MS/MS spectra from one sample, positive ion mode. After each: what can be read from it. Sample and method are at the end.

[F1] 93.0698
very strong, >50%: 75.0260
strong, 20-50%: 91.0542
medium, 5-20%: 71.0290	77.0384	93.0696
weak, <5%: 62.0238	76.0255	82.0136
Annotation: The ion is C7H9+. May be an in-source fragment. Some main peaks are unassigned, so the spectrum may be mixed. Retention time: 7.1 min.

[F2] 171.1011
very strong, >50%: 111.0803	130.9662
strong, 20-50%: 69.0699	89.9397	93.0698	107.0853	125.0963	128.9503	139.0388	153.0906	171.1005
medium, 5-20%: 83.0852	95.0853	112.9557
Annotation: Ion C9H15O3+, likely [M+H]+ of C9H14O3; structure open. Retention time: 7.1 min.
Assigned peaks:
  171.1005 = C9H15O3+ (precursor)
  153.0906 = C9H13O2+ loss of H2O
  125.0963 = C8H13O+ loss of CH2O2
  111.0803 = C7H11O+ loss of C2H4O2
  107.0853 = C8H11+ loss of CH2O2 + H2O
  95.0853 = C7H11+ loss of C2H4O3
  93.0698 = C7H9+ loss of C2H6O3
  83.0852 = C6H11+ loss of C3H4O3
  69.0699 = C5H9+

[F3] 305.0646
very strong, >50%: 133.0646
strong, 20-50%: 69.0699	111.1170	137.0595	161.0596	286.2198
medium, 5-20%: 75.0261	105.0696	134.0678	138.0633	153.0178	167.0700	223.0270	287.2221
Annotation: The ion is C15H13O7+. This scan alone may not settle the call. Retention time: 7.1 min.

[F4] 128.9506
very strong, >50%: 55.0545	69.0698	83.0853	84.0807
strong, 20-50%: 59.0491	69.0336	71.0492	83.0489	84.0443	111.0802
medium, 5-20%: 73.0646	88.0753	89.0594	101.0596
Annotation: No confident formula. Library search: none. Retention time: 7.1 min.

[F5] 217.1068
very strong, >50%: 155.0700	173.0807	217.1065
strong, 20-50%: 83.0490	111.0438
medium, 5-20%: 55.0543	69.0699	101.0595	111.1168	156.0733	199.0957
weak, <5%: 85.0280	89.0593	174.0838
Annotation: Tentatively Lactone G (AA-DEG), O=C1CCCCC(=O)OCCOCCO1 (C10H16O5, [M+H]+). Retention time: 7.1 min.
Assigned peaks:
  217.1065 = C10H17O5+ (precursor)
  199.0957 = C10H15O4+ loss of H2O
  173.0807 = C8H13O4+ loss of C2H4O
  155.0700 = C8H11O3+ loss of C2H6O2
  111.1168 = C8H15+
  111.0438 = C6H7O2+
  101.0595 = C5H9O2+
  89.0593 = C4H9O2+
  85.0280 = C4H5O2+
  83.0490 = C5H7O+
  69.0699 = C5H9+
  55.0543 = C4H7+
Candidates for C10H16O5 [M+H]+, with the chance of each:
  Lactone G (AA-DEG), O=C1CCCCC(=O)OCCOCCO1: 0.62
  something else: 0.38

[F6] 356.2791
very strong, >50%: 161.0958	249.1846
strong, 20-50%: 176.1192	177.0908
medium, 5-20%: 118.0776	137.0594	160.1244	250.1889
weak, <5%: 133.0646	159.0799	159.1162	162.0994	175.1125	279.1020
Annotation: Tentatively 1,4-bis(2-tert-butylperoxypropan-2-yl)benzene, CC(C)(C)OOC(C)(C)c1ccc(C(C)(C)OOC(C)(C)C)cc1 (C20H34O4, [M+NH4]+). Retention time: 7.1 min.
Assigned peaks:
  177.0908 = C11H13O2+
  176.1192 = C12H16O+•
  161.0958 = C11H13O+
  137.0594 = C8H9O2+
  118.0776 = C9H10+•
Candidates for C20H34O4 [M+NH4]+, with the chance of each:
  1,4-bis(2-tert-butylperoxypropan-2-yl)benzene, CC(C)(C)OOC(C)(C)c1ccc(C(C)(C)OOC(C)(C)C)cc1: 0.57
  something else: 0.43

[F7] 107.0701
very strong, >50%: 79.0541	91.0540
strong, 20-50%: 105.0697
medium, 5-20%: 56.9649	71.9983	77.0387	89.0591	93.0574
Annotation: The ion is C4H11O3+. Some main peaks are unassigned, so the spectrum may be mixed. Retention time: 7.1 min.

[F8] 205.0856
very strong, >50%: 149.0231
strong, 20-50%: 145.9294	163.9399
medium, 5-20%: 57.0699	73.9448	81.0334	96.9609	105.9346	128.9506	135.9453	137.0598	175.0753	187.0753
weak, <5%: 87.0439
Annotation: Tentatively Monobutyl phthalate, CCCCOC(=O)c1ccccc1C(=O)O (C12H14O4, [M+H-H2O]+). Likely class: Benzene and substituted derivatives. Retention time: 7.1 min.
Assigned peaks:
  187.0753 = C12H11O2+ loss of H2O
  175.0753 = C11H11O2+ loss of CH2O
  149.0231 = C8H5O3+ loss of C4H8
  137.0598 = C8H9O2+ loss of C4H4O
  87.0439 = C4H7O2+
  81.0334 = C5H5O+
  57.0699 = C4H9+
Candidates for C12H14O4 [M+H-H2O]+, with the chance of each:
  Monobutyl phthalate, CCCCOC(=O)c1ccccc1C(=O)O: 0.58
  something else: 0.42

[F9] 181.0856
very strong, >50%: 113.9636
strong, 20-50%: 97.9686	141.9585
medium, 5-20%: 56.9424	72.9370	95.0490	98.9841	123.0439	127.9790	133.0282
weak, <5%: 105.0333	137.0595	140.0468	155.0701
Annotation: The ion is C10H13O3+. Some main peaks are unassigned, so the spectrum may be mixed. Retention time: 7.1 min.

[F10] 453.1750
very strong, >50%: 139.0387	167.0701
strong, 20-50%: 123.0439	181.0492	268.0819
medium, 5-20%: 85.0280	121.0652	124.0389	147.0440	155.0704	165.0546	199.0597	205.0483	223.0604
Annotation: Ion C22H29O10+, likely [M+H]+ of C22H28O10; structure open. Retention time: 7.1 min.
Assigned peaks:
  223.0604 = C11H11O5+
  205.0483 = C11H9O4+
  199.0597 = C9H11O5+
  181.0492 = C9H9O4+
  167.0701 = C9H11O3+
  165.0546 = C9H9O3+
  155.0704 = C8H11O3+
  147.0440 = C9H7O2+
  139.0387 = C7H7O3+
  123.0439 = C7H7O2+
  121.0652 = C8H9O+
  85.0280 = C4H5O2+
Candidates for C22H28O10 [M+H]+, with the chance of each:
  COC1=CC2(C=C(OC)C1=O)C(CO)C(c1cc(OC)c(O)c(OC)c1)OC2C(O)CO: 0.10
  COc1cc(CCCc2c(O)cc(OC3OC(CO)C(O)C(O)C3O)cc2O)ccc1O: 0.04
  something else: 0.86

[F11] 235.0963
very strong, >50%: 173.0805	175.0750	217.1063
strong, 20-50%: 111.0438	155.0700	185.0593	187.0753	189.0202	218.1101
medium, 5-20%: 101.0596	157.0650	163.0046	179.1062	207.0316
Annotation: Ion C13H15O4+, likely [M+H]+ of C13H14O4; structure open. Retention time: 7.2 min.
Assigned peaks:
  187.0753 = C12H11O2+ loss of CH4O2
  185.0593 = C12H9O2+ loss of CH6O2
  179.1062 = C11H15O2+ loss of C2O2
  175.0750 = C11H11O2+ loss of C2H4O2
  157.0650 = C11H9O+ loss of C2H6O3
  155.0700 = C8H11O3+ loss of C5H4O
  111.0438 = C6H7O2+
  101.0596 = C5H9O2+

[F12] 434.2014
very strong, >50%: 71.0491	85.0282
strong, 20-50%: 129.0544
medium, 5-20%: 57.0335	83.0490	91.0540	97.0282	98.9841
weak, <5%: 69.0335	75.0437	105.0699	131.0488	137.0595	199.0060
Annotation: Tentatively CC1OC(OC2C(OCc3ccccc3)OC(CO)C(O)C2O)C(O)C(O)C1O or a related isomer (C19H28O10, [M+NH4]+). Likely class: Organooxygen compounds. Retention time: 7.2 min.
Assigned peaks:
  129.0544 = C6H9O3+
  97.0282 = C5H5O2+
  91.0540 = C7H7+
  85.0282 = C4H5O2+
  83.0490 = C5H7O+
  71.0491 = C4H7O+
  57.0335 = C3H5O+
Candidates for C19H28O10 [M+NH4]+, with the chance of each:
  hydrangeifolin I, CC1OC(OCC2OC(OCc3ccccc3)C(O)C(O)C2O)C(O)C(O)C1O: 0.15
  CC1OC(OC2C(OCc3ccccc3)OC(CO)C(O)C2O)C(O)C(O)C1O: 0.12
  something else: 0.73

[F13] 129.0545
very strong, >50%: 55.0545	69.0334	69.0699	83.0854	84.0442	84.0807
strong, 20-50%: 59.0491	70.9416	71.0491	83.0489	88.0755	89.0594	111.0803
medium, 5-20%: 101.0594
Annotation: Neutral losses: CO to 101.0594, CH2O2 to 83.0489, C2H4O2 to 69.0334, C2H2O3 to 55.0545. By mass alone: 101.0594 C5H9O2+, 89.0594 C4H9O2+, 84.0442 C4H6NO+, 83.0489 C5H7O+, 71.0491 C4H7O+, 69.0699 C5H9+, 69.0334 C4H5O+, 59.0491 C3H7O+, 55.0545 C4H7+. Often a marker: 89.0594 (polyethylene glycol unit), 84.0442 (glutamate or glutamine fragment); isomers are possible. No confident formula. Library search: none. Retention time: 7.2 min.

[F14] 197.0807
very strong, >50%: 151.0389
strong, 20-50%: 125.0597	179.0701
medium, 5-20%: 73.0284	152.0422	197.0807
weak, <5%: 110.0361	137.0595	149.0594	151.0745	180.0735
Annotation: Tentatively beta-Hydroxypropiovanillone, COc1cc(C(=O)CCO)ccc1O (C10H12O4, [M+H]+). Likely class: Organooxygen compounds. Retention time: 7.2 min.
Assigned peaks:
  197.0807 = C10H13O4+ (precursor)
  179.0701 = C10H11O3+ loss of H2O
  151.0389 = C8H7O3+ loss of C2H6O
  125.0597 = C7H9O2+ loss of C3H4O2
  73.0284 = C3H5O2+
Candidates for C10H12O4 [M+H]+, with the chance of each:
  beta-Hydroxypropiovanillone, COc1cc(C(=O)CCO)ccc1O: 0.58
  3-hydroxy-1-(3-hydroxy-4-methoxyphenyl)propan-1-one, COc1ccc(C(=O)CCO)cc1O: 0.03
  something else: 0.39

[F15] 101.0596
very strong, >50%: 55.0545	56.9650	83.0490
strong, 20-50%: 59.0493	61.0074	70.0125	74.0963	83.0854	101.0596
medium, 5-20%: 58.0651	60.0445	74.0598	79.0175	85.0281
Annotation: The ion is C5H9O2+. May be an in-source fragment. Retention time: 7.2 min.

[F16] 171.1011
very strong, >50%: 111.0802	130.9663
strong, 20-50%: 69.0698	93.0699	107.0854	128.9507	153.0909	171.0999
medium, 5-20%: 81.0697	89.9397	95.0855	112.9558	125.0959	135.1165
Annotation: Ion C9H15O3+, likely [M+H]+ of C9H14O3; structure open. Retention time: 7.2 min.
Assigned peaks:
  171.0999 = C9H15O3+ (precursor)
  153.0909 = C9H13O2+ loss of H2O
  125.0959 = C8H13O+ loss of CH2O2
  111.0802 = C7H11O+ loss of C2H4O2
  107.0854 = C8H11+ loss of CH2O2 + H2O
  95.0855 = C7H11+ loss of C2H4O3
  93.0699 = C7H9+ loss of C2H6O3
  81.0697 = C6H9+ loss of C3H6O3
  69.0698 = C5H9+

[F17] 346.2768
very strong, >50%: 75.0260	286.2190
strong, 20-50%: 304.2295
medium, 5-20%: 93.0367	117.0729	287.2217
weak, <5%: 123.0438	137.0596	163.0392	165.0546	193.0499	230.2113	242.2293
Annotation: Neutral losses: C3H6 to 304.2295. Ranked ion formulas (unconfirmed): C19H40NO2S+, score 0.21. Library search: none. Retention time: 7.3 min.

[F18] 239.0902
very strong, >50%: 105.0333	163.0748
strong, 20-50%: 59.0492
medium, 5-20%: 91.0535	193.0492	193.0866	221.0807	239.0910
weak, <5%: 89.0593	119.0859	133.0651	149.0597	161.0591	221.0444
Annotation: Neutral losses: H2O to 221.0807. By mass alone: 59.0492 C3H7O+. Ranked ion formulas (unconfirmed): C7H16ClN4O3+, score 0.12. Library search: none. Retention time: 7.3 min.

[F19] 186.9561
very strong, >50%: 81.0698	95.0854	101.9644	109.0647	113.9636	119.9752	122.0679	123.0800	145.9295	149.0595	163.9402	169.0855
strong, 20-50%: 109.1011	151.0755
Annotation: Probably not a sample metabolite as such: iron adduct ion, FeC4H5NO4+. This scan alone may not settle the call. Retention time: 7.3 min.

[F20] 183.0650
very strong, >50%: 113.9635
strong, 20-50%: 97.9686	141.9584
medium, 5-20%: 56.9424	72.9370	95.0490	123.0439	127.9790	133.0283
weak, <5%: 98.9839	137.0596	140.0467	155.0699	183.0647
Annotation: Ion C9H11O4+, likely [M+H]+ of C9H10O4; structure open. Some main peaks are unassigned, so the spectrum may be mixed. Retention time: 7.3 min.

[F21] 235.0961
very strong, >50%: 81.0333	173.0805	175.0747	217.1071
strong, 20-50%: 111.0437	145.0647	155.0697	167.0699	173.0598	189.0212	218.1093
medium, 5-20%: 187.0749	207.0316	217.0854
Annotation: Ion C13H15O4+, likely [M+H]+ of C13H14O4; structure open. Retention time: 7.3 min.
Assigned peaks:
  217.0854 = C13H13O3+ loss of H2O
  187.0749 = C12H11O2+ loss of CH4O2
  175.0747 = C11H11O2+ loss of C2H4O2
  173.0598 = C11H9O2+ loss of C2H6O2
  167.0699 = C9H11O3+ loss of C4H4O
  155.0697 = C8H11O3+ loss of C5H4O
  145.0647 = C10H9O+ loss of C3H6O3
  111.0437 = C6H7O2+
  81.0333 = C5H5O+

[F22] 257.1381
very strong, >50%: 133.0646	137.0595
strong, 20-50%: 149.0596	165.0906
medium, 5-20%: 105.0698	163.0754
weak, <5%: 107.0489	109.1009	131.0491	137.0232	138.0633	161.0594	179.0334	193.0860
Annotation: Tentatively 2-[4-(3-Hydroxypropyl)-2-methoxyphenoxy]-1,3-propanediol, COc1cc(CCCO)ccc1OC(CO)CO (C13H20O5, [M+H]+). Retention time: 7.3 min.
Assigned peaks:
  165.0906 = C10H13O2+ loss of C3H8O3
  163.0754 = C10H11O2+ loss of C3H10O3
  137.0595 = C8H9O2+
  133.0646 = C9H9O+
  107.0489 = C7H7O+
  105.0698 = C8H9+
Candidates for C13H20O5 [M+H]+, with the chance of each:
  2-[4-(3-Hydroxypropyl)-2-methoxyphenoxy]-1,3-propanediol, COc1cc(CCCO)ccc1OC(CO)CO: 0.63
  something else: 0.37

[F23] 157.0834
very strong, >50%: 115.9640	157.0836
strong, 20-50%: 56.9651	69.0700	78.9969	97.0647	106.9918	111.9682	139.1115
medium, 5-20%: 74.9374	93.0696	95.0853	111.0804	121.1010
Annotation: Best ion formula, uncertain: C6H14NaO3+. Another ion of the same compound would help confirm this. Some main peaks are unassigned, so the spectrum may be mixed. Retention time: 7.3 min.

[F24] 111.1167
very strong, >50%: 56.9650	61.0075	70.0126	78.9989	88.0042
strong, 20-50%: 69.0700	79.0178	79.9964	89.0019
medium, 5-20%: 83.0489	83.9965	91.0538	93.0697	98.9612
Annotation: Best ion formula, uncertain: C8H15+. May be an in-source fragment. Some main peaks are unassigned, so the spectrum may be mixed. Retention time: 7.3 min.

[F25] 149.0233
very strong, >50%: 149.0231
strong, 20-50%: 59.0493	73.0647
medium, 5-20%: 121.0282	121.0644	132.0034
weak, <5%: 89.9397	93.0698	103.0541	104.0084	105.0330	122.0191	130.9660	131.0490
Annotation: The ion is C8H5O3+. This scan alone may not settle the call. Retention time: 7.4 min.

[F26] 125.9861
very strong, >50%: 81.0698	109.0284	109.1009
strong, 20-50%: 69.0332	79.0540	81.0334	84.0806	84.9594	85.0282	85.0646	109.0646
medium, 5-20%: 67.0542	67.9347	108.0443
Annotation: Probably not a sample metabolite as such: calcium adduct ion, CaC3H4NO2+. This scan alone may not settle the call. Retention time: 7.4 min.

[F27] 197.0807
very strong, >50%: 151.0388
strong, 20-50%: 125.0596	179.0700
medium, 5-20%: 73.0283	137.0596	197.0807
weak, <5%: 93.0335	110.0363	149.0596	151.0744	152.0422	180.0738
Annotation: Tentatively beta-Hydroxypropiovanillone, COc1cc(C(=O)CCO)ccc1O or a related isomer (C10H12O4, [M+H]+). Likely class: Organooxygen compounds. Retention time: 7.4 min.
Assigned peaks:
  197.0807 = C10H13O4+ (precursor)
  179.0700 = C10H11O3+ loss of H2O
  151.0744 = C9H11O2+ loss of CH2O2
  151.0388 = C8H7O3+ loss of C2H6O
  137.0596 = C8H9O2+ loss of C2H4O2
  125.0596 = C7H9O2+ loss of C3H4O2
  73.0283 = C3H5O2+
Candidates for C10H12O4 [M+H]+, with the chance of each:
  beta-Hydroxypropiovanillone, COc1cc(C(=O)CCO)ccc1O: 0.35
  3-hydroxy-1-(3-hydroxy-4-methoxyphenyl)propan-1-one, COc1ccc(C(=O)CCO)cc1O: 0.03
  something else: 0.62

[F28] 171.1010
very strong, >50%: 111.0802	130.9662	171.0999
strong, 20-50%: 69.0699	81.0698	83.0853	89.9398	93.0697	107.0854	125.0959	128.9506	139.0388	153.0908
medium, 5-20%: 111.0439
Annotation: Ion C9H15O3+, likely [M+H]+ of C9H14O3; structure open. Retention time: 7.4 min.
Assigned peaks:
  171.0999 = C9H15O3+ (precursor)
  153.0908 = C9H13O2+ loss of H2O
  125.0959 = C8H13O+ loss of CH2O2
  111.0802 = C7H11O+ loss of C2H4O2
  111.0439 = C6H7O2+ loss of C3H8O
  107.0854 = C8H11+ loss of CH2O2 + H2O
  93.0697 = C7H9+ loss of C2H6O3
  83.0853 = C6H11+ loss of C3H4O3
  81.0698 = C6H9+ loss of C3H6O3
  69.0699 = C5H9+

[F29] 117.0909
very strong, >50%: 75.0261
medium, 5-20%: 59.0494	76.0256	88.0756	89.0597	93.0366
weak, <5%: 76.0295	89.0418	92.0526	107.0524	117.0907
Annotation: The ion is C6H13O2+. This scan alone may not settle the call. Some main peaks are unassigned, so the spectrum may be mixed. Retention time: 7.4 min.

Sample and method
Listed for the study as a whole: Bacteria, Fungi
MS platform: Q Exactive Plus
Method: reverse phase LC-MS/MS, Q Exactive Plus
Material: wood shavings extract
Title: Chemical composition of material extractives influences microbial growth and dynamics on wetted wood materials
Tags: metabolomics, built environment, wood
